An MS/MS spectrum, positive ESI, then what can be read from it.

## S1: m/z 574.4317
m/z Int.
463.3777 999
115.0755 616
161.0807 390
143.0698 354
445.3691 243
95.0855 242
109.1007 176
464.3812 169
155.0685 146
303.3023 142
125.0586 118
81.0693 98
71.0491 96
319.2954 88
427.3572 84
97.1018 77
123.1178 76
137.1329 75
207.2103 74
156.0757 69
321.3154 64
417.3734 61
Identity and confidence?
Small ions: 137.1329 C10H17+, 97.1018 C7H13+, 95.0855 C7H11+. No confident formula. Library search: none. Elutes at 668 s.

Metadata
Source given for the study: eudicotyledons
Instrument: Maxis II q-TOF
Preparation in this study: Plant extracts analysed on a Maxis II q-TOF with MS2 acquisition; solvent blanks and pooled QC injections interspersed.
Data set: Various plant parts
MassIVE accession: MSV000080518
